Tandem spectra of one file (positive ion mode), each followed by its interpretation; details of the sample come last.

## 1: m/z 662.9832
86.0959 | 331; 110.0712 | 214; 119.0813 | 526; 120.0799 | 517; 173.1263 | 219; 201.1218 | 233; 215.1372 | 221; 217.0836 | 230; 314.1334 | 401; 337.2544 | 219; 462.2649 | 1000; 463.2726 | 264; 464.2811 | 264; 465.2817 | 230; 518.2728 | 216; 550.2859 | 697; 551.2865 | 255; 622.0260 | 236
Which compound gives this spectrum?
Small ions: 119.0813 C4H11N2O2+, 86.0959 C5H12N+. Possible markers: 86.0959 (leucine or isoleucine immonium). Formula: undetermined. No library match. Eluted at 248 s.

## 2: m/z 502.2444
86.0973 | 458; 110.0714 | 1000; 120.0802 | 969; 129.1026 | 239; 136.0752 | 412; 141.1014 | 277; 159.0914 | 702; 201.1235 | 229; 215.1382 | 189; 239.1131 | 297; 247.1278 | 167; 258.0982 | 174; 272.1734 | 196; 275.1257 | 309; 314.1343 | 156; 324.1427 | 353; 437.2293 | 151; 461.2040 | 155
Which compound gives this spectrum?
Small ions: 159.0914 C10H11N2+, 136.0752 C8H10NO+. Possible markers: 159.0914 (tryptophan immonium), 136.0752 (tyrosine immonium). Formula: undetermined. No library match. Eluted at 229 s.

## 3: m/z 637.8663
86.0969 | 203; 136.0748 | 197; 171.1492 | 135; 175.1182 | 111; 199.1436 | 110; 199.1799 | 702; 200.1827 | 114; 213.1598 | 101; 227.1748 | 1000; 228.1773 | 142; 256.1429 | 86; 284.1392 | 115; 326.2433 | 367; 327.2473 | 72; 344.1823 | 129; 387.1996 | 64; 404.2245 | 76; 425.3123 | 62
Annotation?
Small ions: 171.1492 C9H19N2O+, 86.0969 C5H12N+. Possible markers: 86.0969 (leucine or isoleucine immonium). Formula: undetermined. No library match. Eluted at 241 s.

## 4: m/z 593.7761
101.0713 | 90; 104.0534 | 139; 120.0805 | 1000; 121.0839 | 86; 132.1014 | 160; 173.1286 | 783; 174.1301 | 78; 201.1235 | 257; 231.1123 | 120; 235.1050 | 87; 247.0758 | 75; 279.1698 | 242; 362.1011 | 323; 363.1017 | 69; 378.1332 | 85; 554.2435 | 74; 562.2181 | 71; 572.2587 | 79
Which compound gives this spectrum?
Small ions: 101.0713 C4H9N2O+. Formula: undetermined. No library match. Eluted at 264 s.

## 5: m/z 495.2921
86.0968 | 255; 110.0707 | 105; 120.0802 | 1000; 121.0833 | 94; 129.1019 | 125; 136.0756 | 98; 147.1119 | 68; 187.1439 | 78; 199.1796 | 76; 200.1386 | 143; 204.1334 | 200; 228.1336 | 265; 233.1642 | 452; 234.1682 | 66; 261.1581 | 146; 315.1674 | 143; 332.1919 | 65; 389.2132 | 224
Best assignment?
Small ions: 136.0756 C8H10NO+, 110.0707 C5H8N3+, 86.0968 C5H12N+. Possible markers: 86.0968 (leucine or isoleucine immonium). Candidate ion formulas, none certain: C23H39N6O6+ (100% of fragment height). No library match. Eluted at 226 s.

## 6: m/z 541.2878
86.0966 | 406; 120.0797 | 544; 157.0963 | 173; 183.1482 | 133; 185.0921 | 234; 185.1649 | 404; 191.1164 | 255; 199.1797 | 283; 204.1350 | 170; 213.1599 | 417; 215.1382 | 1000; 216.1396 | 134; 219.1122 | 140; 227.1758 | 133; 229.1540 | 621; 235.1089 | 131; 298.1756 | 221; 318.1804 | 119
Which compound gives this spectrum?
Small ions: 86.0966 C5H12N+. Possible markers: 86.0966 (leucine or isoleucine immonium). Formula: undetermined. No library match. Eluted at 228 s.

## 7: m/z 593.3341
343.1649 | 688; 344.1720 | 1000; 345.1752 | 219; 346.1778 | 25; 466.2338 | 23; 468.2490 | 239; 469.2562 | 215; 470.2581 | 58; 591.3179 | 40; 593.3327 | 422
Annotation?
Likely formula C33H44N4O6 ([M+H]+, ion C33H45N4O6+). Estimated probability 0.88. Eluted at 254 s.
Candidates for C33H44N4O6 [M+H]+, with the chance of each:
- CCC1=C(C)C(=O)NC1CC1=NC(=Cc2[nH]c(CC3NC(=O)C(CC)C3C)c(C)c2CCC(=O)O)C(CCC(=O)O)=C1C (in silico) 0.12
- CCC=C(C)C(Cc1[nH]c(C=C2N=C(CC3NC(=O)C(C)=C3CC)C(C)=C2CCC(=O)O)c(CCC(=O)O)c1C)NC=O 0.04
- none of these 0.84
Assigned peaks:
- m/z 343.1649 C19H23N2O4+
- m/z 344.1720 C19H24N2O4+•
- m/z 469.2562 C28H37O6+
- m/z 593.3327 C33H45N4O6+ precursor

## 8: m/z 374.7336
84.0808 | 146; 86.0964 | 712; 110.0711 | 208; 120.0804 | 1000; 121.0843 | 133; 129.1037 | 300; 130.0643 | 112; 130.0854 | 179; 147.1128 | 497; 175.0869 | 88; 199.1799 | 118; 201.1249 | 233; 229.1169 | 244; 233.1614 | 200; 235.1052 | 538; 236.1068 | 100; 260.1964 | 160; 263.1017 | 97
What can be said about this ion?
Small ions: 130.0643 C9H8N+, 86.0964 C5H12N+, 84.0808 C5H10N+. Possible markers: 86.0964 (leucine or isoleucine immonium). Formula: undetermined. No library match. Eluted at 231 s.

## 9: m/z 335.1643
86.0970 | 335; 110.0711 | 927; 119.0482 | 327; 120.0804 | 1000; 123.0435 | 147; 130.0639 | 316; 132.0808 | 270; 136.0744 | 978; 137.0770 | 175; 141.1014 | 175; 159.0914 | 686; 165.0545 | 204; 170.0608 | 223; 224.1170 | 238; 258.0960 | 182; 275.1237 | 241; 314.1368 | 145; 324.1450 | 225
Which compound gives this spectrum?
Small ions: 159.0914 C10H11N2+, 132.0808 C9H10N+, 130.0639 C9H8N+, 86.0970 C5H12N+. Possible markers: 159.0914 (tryptophan immonium), 130.0639 (indole methylene), 86.0970 (leucine or isoleucine immonium). Formula: undetermined. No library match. Eluted at 230 s.

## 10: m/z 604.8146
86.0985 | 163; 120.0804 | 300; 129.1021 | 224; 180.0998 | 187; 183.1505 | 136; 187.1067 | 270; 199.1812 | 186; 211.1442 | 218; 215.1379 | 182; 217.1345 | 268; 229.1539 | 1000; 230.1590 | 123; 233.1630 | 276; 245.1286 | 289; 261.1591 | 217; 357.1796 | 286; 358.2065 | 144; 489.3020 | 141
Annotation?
Formula: undetermined. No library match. Eluted at 266 s.

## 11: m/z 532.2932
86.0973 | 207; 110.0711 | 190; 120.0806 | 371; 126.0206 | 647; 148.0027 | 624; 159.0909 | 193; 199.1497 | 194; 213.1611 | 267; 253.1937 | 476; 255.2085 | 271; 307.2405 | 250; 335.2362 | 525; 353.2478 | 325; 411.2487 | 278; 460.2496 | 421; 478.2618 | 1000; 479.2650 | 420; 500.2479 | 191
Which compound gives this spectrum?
Likely formula C26H45NO8S ([M+H]+, ion C26H46NO8S+). Class: Steroids and steroid derivatives. Estimated probability 0.70. Eluted at 247 s.
Candidates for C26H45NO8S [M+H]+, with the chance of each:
- CC(CCC(=O)NCCS(=O)(=O)O)C1CCC2(O)C3C(O)CC4CC(O)CC(O)C4(C)C3CCC12C 0.16
- CC(CCC(=O)NCCS(=O)(=O)O)C1CCC2C3C(O)CC4C(O)C(O)CCC4(C)C3CC(O)C12C 0.08
- CCC12CCC(O)CC1C(O)C(O)C1C3CCC(C(C)CCC(=O)NCCS(=O)(=O)O)C3C(O)CC12 0.06
- none of these 0.70
Assigned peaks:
- m/z 126.0206 C2H8NO3S+
- m/z 199.1497 C12H23S+
- m/z 253.1937 C19H25+
- m/z 255.2085 C19H27+
- m/z 307.2405 C23H31+
- m/z 335.2362 C24H31O+
- m/z 460.2496 C26H38NO4S+ (loss of H8O4)
- m/z 478.2618 C26H40NO5S+ (loss of 3 H2O)

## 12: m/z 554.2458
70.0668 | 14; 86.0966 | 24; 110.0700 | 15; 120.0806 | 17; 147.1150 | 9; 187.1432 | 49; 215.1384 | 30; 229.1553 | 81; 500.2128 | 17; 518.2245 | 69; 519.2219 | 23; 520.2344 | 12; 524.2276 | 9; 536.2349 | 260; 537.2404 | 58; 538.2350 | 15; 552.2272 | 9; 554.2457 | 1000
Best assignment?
Neutral losses: H2O to 536.2349, 2 H2O to 518.2245. Small ions: 110.0700 C5H8N3+, 86.0966 C5H12N+. Formula: undetermined. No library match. Eluted at 236 s.

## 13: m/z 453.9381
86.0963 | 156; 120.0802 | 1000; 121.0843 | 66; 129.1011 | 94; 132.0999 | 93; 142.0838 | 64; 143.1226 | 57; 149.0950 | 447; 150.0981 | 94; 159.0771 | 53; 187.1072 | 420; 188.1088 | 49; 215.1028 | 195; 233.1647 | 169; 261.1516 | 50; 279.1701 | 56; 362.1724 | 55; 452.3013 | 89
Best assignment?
Small ions: 86.0963 C5H12N+. Possible markers: 86.0963 (leucine or isoleucine immonium). Formula: undetermined. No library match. Eluted at 270 s.

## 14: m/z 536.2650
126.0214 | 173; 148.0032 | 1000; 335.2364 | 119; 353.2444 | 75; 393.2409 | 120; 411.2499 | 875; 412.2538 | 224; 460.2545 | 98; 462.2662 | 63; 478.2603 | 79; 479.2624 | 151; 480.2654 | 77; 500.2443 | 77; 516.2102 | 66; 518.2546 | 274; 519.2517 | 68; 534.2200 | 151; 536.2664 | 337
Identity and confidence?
Tentatively CC(CCC(=O)NCCS(=O)(=O)O)C1CCC2C3C(O)CC4CC(O)CCC4(C)C3CC(=O)C12C or a related isomer (C26H43NO7S, [M+Na]+). Class: Steroids and steroid derivatives. Estimated probability 0.58. Eluted at 245 s.
Assigned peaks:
- m/z 126.0214 C2H8NO3S+
- m/z 393.2409 C21H38NaO3S+
- m/z 411.2499 C24H36NaO4+
- m/z 462.2662 C26H40NO4S+ (loss of H3NaO3)
- m/z 518.2546 C26H41NNaO6S+ (loss of H2O)
- m/z 536.2664 C26H43NNaO7S+ precursor

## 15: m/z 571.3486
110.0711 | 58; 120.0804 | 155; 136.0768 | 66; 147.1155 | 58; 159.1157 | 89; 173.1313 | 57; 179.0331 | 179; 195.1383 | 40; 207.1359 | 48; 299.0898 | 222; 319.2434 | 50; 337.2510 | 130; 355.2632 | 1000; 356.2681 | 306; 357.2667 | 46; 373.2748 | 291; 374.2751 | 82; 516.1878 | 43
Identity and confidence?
Small ions: 173.1313 C13H17+, 159.1157 C12H15+. Candidate ion formulas, none certain: C31H47N4O6+ (87% of fragment height). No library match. Eluted at 268 s.

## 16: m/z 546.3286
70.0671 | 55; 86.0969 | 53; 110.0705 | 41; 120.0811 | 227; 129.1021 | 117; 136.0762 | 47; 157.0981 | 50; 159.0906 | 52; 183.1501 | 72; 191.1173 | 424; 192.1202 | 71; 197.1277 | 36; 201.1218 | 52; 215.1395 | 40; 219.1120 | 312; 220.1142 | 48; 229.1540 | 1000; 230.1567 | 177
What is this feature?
Likely formula C28H43N5O6 ([M+H]+, ion C28H44N5O6+). Estimated probability 0.86. Eluted at 229 s.
Assigned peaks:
- m/z 86.0969 C5H12N+
- m/z 110.0705 C5H8N3+
- m/z 159.0906 C10H11N2+
- m/z 191.1173 C11H15N2O+
- m/z 201.1218 C9H17N2O3+
- m/z 219.1120 C12H15N2O2+
- m/z 229.1540 C11H21N2O3+

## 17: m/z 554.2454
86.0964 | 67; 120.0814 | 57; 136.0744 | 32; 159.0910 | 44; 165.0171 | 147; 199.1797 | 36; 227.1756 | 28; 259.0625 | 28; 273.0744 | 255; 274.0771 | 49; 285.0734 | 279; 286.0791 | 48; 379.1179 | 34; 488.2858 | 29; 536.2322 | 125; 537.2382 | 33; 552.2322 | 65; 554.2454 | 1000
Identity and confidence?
Neutral losses: H2O to 536.2322. Small ions: 159.0910 C10H11N2+, 86.0964 C5H12N+. Possible markers: 159.0910 (tryptophan immonium), 86.0964 (leucine or isoleucine immonium). Formula: undetermined. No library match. Eluted at 266 s.

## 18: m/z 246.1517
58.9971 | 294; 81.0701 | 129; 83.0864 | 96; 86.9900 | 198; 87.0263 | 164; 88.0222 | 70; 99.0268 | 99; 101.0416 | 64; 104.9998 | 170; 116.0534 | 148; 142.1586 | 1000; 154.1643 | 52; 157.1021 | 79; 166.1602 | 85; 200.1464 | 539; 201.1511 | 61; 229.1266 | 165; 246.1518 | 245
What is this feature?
[M+H]+ of C12H23NO2S; best candidate, uncertain: 2-octyl-1,3-thiazolidine-4-carboxylic acid, CCCCCCCCC1NC(C(=O)O)CS1. Estimated probability 0.61. Eluted at 279 s.
Candidates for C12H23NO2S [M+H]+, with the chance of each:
- 2-octyl-1,3-thiazolidine-4-carboxylic acid, CCCCCCCCC1NC(C(=O)O)CS1 0.61
- CCCCCC=CCCNC(CS)C(=O)O (in silico) 0.03
- none of these 0.36
Assigned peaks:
- m/z 81.0701 C6H9+
- m/z 86.9900 C3H3OS+
- m/z 87.0263 C4H7S+
- m/z 88.0222 C3H6NS+
- m/z 99.0268 C5H7S+
- m/z 101.0416 C5H9S+
- m/z 104.9998 C3H5O2S+
- m/z 116.0534 C5H10NS+
- m/z 142.1586 C9H20N+
- m/z 200.1464 C11H22NS+ (loss of CH2O2)
- m/z 246.1518 C12H24NO2S+ precursor

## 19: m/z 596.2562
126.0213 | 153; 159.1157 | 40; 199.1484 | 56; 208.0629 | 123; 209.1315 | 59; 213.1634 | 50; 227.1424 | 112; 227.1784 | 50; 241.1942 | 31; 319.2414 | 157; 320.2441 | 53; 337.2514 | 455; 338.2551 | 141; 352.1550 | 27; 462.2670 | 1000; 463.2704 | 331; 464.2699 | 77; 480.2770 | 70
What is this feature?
Tentatively 3-Sulfocholyltaurine, CC(CCC(=O)NCCS(=O)(=O)O)C1CCC2C3C(O)CC4CC(OS(=O)(=O)O)CCC4(C)C3CC(O)C12C or a related isomer (C26H45NO10S2, [M+H]+). Estimated probability 0.53. Eluted at 230 s.
Candidates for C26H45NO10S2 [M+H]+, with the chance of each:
- 3-Sulfocholyltaurine, CC(CCC(=O)NCCS(=O)(=O)O)C1CCC2C3C(O)CC4CC(OS(=O)(=O)O)CCC4(C)C3CC(O)C12C 0.40
- CC(CCC(=O)NCCS(=O)(=O)O)C1CCC2C3C(OS(=O)(=O)O)CC4CC(O)CCC4(C)C3CC(O)C12C 0.13
- CC(CCC(=O)NCCS(=O)(=O)O)C1CCC2C3C(OS(=O)(=O)O)C(O)C4CC(O)CCC4(C)C3CCC12C 0.06
- none of these 0.41
Assigned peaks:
- m/z 126.0213 C2H8NO3S+
- m/z 199.1484 C15H19+
- m/z 208.0629 C7H14NO4S+
- m/z 209.1315 C16H17+
- m/z 213.1634 C16H21+
- m/z 227.1424 C16H19O+
- m/z 227.1784 C17H23+
- m/z 319.2414 C24H31+
- m/z 337.2514 C24H33O+

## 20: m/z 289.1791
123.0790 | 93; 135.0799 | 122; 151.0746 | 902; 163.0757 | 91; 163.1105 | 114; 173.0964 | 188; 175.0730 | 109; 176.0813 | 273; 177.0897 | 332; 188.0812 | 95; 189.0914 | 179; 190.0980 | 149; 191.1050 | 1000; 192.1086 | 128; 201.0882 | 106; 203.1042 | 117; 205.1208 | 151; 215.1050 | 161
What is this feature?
Likely formula C18H24O3 ([M+H]+, ion C18H25O3+). Estimated probability 0.87. Eluted at 272 s.
Assigned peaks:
- m/z 135.0799 C9H11O+
- m/z 151.0746 C9H11O2+
- m/z 163.0757 C10H11O2+
- m/z 163.1105 C11H15O+
- m/z 173.0964 C12H13O+
- m/z 177.0897 C11H13O2+
- m/z 190.0980 C12H14O2+•
- m/z 191.1050 C12H15O2+ (loss of C6H10O)
- m/z 205.1208 C13H17O2+ (loss of C5H8O)
- m/z 215.1050 C14H15O2+ (loss of C4H10O)

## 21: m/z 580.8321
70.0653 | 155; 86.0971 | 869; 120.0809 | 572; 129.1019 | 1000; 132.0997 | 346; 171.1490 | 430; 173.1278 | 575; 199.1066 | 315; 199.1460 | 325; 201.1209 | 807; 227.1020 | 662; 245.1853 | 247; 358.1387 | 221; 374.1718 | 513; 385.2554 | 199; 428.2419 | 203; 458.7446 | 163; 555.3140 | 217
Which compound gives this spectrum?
Small ions: 171.1490 C9H19N2O+, 70.0653 C4H8N+. Possible markers: 70.0653 (proline immonium). Formula: undetermined. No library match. Eluted at 247 s.

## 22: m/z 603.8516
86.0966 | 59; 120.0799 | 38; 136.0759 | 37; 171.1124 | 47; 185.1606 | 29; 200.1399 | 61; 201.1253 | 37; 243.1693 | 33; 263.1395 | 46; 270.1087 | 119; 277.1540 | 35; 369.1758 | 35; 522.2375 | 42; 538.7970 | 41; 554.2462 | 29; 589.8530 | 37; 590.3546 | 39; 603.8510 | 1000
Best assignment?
Small ions: 136.0759 C8H10NO+, 86.0966 C5H12N+. Possible markers: 136.0759 (tyrosine immonium), 86.0966 (leucine or isoleucine immonium). Formula: undetermined. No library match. Eluted at 240 s.

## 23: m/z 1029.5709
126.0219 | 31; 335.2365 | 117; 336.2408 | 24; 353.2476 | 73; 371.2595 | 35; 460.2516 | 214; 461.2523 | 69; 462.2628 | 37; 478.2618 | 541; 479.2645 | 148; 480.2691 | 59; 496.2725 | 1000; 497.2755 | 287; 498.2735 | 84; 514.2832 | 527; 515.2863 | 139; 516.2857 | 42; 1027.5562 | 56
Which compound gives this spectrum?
Best ion formula, uncertain: C52H87N2O14S2+. The selected precursor is its M+2 isotope peak. Estimated probability 0.65. Eluted at 245 s.

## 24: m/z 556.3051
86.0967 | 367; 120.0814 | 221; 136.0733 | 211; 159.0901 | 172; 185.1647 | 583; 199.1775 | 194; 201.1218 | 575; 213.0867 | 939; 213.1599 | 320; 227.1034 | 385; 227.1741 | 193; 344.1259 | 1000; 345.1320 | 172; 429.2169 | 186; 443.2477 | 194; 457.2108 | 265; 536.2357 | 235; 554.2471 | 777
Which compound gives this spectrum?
Small ions: 86.0967 C5H12N+. Possible markers: 86.0967 (leucine or isoleucine immonium). Formula: undetermined. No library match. Eluted at 253 s.

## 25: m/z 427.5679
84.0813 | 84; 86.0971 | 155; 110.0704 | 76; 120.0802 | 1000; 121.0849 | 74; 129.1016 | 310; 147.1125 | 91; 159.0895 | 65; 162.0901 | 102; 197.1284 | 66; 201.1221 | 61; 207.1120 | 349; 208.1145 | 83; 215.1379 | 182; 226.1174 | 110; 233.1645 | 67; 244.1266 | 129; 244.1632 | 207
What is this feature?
Small ions: 110.0704 C5H8N3+, 84.0813 C5H10N+. Formula: undetermined. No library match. Eluted at 229 s.

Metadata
Species: Mus musculus
MS platform: impact
Method: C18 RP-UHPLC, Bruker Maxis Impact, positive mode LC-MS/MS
